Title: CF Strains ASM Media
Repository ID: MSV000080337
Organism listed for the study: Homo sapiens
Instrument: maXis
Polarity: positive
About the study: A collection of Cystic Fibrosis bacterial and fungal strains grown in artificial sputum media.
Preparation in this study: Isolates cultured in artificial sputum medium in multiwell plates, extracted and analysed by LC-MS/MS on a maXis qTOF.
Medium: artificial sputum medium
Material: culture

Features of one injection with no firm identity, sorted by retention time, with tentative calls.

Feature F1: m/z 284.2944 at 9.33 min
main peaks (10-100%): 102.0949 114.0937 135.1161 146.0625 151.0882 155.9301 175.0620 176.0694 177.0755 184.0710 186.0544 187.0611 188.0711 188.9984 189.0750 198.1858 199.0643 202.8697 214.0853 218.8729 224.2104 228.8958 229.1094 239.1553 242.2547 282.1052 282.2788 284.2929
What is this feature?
Best ion formula, uncertain: C18H38NO+. Much of the strong signal is not assigned to this ion.

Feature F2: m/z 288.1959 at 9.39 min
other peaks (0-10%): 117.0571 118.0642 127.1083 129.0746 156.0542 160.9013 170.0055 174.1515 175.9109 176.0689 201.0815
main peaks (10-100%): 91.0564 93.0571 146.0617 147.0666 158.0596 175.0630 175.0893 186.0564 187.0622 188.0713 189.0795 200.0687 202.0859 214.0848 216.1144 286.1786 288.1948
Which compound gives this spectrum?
The ion is C18H26NO2+.

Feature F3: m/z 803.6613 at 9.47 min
other peaks (0-10%): 95.0834 104.1093 109.1399 130.1586 [C8H20N+] 175.1261 213.1875 217.1560 [C10H21N2O3+] 247.0179 261.1677 264.2637 265.2537 [C18H33O+] 282.9807 387.2991 421.2159 471.0253 471.1807 522.5264 [C34H68NO2+] 554.4012 558.4902 563.4431 [C31H64O6P+] 599.4944 660.6242 747.4636 803.6600 [C45H92N2O7P+ precursor]
main peaks (10-100%): 184.0735 [C5H15NO4P+] 185.0747 661.6122 663.6188
Identity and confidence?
Probably SM 40:0;O4, C45H93N2O8P, as [M+H-H2O]+. Confidence 0.75.

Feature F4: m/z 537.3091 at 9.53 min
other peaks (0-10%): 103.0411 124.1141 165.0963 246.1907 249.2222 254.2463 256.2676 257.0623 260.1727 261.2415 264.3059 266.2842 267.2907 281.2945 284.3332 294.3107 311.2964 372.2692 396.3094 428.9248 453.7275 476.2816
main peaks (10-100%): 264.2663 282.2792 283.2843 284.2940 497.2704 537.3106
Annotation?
Best ion formula, uncertain: C31H47NaO4P+. Another ion of the same compound would help confirm this.

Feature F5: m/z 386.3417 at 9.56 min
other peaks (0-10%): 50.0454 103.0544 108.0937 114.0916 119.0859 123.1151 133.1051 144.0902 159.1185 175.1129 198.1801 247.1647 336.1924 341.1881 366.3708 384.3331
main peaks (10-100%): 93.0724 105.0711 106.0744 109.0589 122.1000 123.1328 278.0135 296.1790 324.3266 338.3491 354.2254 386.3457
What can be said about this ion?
The ion is C26H44NO+.

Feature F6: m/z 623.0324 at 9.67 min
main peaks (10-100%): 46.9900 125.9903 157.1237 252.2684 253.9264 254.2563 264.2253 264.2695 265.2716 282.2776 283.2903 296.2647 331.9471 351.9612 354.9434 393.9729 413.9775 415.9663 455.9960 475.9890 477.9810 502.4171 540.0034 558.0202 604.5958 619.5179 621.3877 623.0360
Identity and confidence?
Small ions: 157.1237 C9H17O2+.

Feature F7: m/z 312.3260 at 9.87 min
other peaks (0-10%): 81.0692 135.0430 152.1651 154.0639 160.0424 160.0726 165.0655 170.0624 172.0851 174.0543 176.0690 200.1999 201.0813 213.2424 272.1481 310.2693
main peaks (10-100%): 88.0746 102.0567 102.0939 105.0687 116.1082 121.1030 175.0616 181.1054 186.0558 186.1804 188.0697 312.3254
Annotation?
Best ion formula, uncertain: C20H42NO+. A better scan would help confirm this. Much of the strong signal is not assigned to this ion.

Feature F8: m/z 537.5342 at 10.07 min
other peaks (0-10%): 88.0485 93.0646 [C2H9N2O2+] 139.0361 198.1212 265.2825 271.2798 281.8779 295.1498 301.3082 [C19H41O2+] 309.3364 328.3187 [C20H42NO2+] 355.1010 373.2435 375.1931 380.7931 381.8217 421.2439 426.2976 426.7856 497.2610 507.8220 535.3371
main peaks (10-100%): 256.2654 [C16H34NO+] 264.2652 281.2928 [C18H37N2+] 282.2805 [C18H36NO+] 284.2885 299.3047 [C18H39N2O+]
Best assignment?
Best ion formula, uncertain: C34H69N2O2+. A better scan would help confirm this. Confidence 0.80.
Chance of each structure for C34H68N2O2 [M+H]+: N-[2-(hexadecanoylamino)ethyl]hexadecanamide, CCCCCCCCCCCCCCCC(=O)NCCNC(=O)CCCCCCCCCCCCCCC 28%; 2-hexyl-N-[2-(2-hexyldecanoylamino)ethyl]decanamide, CCCCCCCCC(CCCCCC)C(=O)NCCNC(=O)C(CCCCCC)CCCCCCCC 4%; none of these 68%

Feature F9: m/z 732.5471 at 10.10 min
other peaks (0-10%): 127.0231 183.9873 190.9024 203.1245 252.2532 261.1707 [C13H25O5+] 265.1434 [C15H21O4+] 277.2846 282.2820 285.1246 [C14H22O4P+] 311.2050 342.7702 367.2616 384.3898 393.8397 419.1823 496.3220 497.3987 [C26H58O6P+] 521.3770 531.2959 592.5391 [C34H75NO4P+] 595.2040 728.9598
main peaks (10-100%): 86.0973 [C5H12N+] 184.0732 [C5H15NO4P+] 589.5141 590.5318 591.5283
Best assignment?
The ion is C40H79NO8P+. Likely class: Glycerophospholipids. A better scan would help confirm this. Confidence 0.93.

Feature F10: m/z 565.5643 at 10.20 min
other peaks (0-10%): 123.0466 147.1074 281.2946 [C18H37N2+] 282.3369 283.2210 284.2858 312.3154 328.3445 358.1641 425.7066 426.4000 454.1333 562.3311
main peaks (10-100%): 282.2790 [C18H36NO+] 283.2812 299.3044 [C18H39N2O+] 309.3243 [C20H41N2+] 310.3080 [C20H40NO+] 311.3137 327.3370 [C20H43N2O+]
What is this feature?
[M+H]+ of C36H72N2O2; probably N-[2-(hexadecanoylamino)ethyl]octadecanamide, CCCCCCCCCCCCCCCCCC(=O)NCCNC(=O)CCCCCCCCCCCCCCC or a near isomer. Confidence 0.70.
Chance of each structure for C36H72N2O2 [M+H]+: N-[2-(hexadecanoylamino)ethyl]octadecanamide, CCCCCCCCCCCCCCCCCC(=O)NCCNC(=O)CCCCCCCCCCCCCCC 70%; none of these 30%

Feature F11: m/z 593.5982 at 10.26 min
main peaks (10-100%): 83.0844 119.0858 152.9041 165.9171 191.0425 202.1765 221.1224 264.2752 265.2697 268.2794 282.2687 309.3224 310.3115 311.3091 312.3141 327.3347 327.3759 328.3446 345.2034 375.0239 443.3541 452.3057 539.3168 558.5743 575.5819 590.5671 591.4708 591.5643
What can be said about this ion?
Best ion formula, uncertain: C38H77N2O2+. Much of the strong signal is not assigned to this ion.

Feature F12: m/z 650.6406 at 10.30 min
other peaks (0-10%): 111.1195 121.1074 142.8830 167.0790 229.1454 245.2184 252.2154 252.2662 253.2749 260.2368 [C18H30N+] 280.2631 [C18H34NO+] 293.2748 302.3169 335.1726 351.2908 [C22H39O3+] 390.1638 517.5352 [C36H69O+] 560.4976 566.3909 613.1403 632.6294 [C42H82NO2+] 647.4369 647.5888 648.4305
main peaks (10-100%): 262.2535 [C18H32N+] 264.2675 [C18H34N+] 265.2711 282.2771 [C18H36NO+]
Best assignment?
Probably Cer 42:1;O2, C42H83NO3, as [M+H]+. Confidence 0.75.

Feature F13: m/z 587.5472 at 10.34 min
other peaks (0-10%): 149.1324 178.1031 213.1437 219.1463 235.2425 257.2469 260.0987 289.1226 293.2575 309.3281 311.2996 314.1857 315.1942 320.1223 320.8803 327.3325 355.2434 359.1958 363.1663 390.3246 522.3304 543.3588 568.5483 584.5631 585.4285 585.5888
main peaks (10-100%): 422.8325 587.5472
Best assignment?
The ion is C36H72N2NaO2+. Another ion of the same compound would help confirm this.

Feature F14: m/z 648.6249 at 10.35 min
other peaks (0-10%): 79.0541 [C6H7+] 98.9856 107.0853 [C8H11+] 145.1036 159.1384 [C9H19O2+] 161.1256 170.0935 203.1216 216.7692 250.2512 [C17H32N+] 252.0322 253.2751 276.9404 283.2794 397.8339 417.8279 495.2904 630.6238 [C42H80NO2+] 645.3589
main peaks (10-100%): 224.8744 252.2670 [C17H34N+] 262.2554 264.2683 [C18H34N+] 265.2732 280.2614 [C18H34NO+] 282.2807 [C18H36NO+] 310.3183 646.6198
What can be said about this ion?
Probably Cer 42:2;O2, C42H81NO3, as [M+H]+. Confidence 0.75.

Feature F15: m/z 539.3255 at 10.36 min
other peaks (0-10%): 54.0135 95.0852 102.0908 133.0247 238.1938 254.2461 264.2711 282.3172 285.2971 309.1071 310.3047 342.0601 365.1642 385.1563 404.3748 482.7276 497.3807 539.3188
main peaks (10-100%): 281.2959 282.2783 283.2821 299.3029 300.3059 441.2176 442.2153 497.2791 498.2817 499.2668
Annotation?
Best ion formula, uncertain: C31H49NaO4P+. Another ion of the same compound would help confirm this. Much of the strong signal is not assigned to this ion.

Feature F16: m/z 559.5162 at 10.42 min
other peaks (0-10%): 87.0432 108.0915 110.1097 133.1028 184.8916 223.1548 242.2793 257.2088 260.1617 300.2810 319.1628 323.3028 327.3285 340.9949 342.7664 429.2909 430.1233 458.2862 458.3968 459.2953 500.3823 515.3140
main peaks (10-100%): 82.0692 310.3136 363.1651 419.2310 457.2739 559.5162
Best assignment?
Best ion formula, uncertain: C34H68N2NaO2+. Another ion of the same compound would help confirm this.

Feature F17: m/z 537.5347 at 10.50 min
main peaks (10-100%): 281.2953 [C18H37N2+] 282.2797 [C18H36NO+] 283.2830 299.3047 [C18H39N2O+]
Identity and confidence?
[M+H]+ of C34H68N2O2; a weak lead is N-[2-(hexadecanoylamino)ethyl]hexadecanamide, CCCCCCCCCCCCCCCC(=O)NCCNC(=O)CCCCCCCCCCCCCCC or something close to it. Likely class: Fatty Acyls. Confidence 0.68.
Chance of each structure for C34H68N2O2 [M+H]+: N-[2-(hexadecanoylamino)ethyl]hexadecanamide, CCCCCCCCCCCCCCCC(=O)NCCNC(=O)CCCCCCCCCCCCCCC 68%; none of these 32%

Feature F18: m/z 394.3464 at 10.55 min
other peaks (0-10%): 64.9593 94.0647 [C6H8N+] 133.0913 135.0990 136.0567 136.9253 165.0782 177.1018 202.8978 262.9179 269.0841 279.9822 282.2252 295.1089 312.9889 317.6872 322.2552 [C23H32N+] 324.2506 355.2437 356.2483 370.9353 391.8893
main peaks (10-100%): 134.0976 [C9H12N+] 323.2608 394.3466 [C28H44N+ precursor]
Annotation?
Ion C28H44N+, likely [M+H]+ of C28H43N; structure open. Likely class: Benzene and substituted derivatives. A better scan would help confirm this. Confidence 0.91.
Chance of each structure for C28H43N [M+H]+: DODPA, CC(C)(C)CC(C)(C)c1ccc(Nc2ccc(C(C)(C)CC(C)(C)C)cc2)cc1 30%; CCC(C)CC(C)(C)c1ccc(Nc2ccc(C(C)(C)CC(C)(C)C)cc2)cc1 8%; none of these 62%

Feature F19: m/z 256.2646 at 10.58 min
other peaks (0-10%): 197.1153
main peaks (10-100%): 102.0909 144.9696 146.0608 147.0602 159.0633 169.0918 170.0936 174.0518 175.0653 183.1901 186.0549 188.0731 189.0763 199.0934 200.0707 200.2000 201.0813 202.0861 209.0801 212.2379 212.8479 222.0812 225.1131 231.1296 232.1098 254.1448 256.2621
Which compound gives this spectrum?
Best ion formula, uncertain: C16H34NO+. This spectrum alone may not be enough to confirm it. Much of the strong signal is not assigned to this ion.
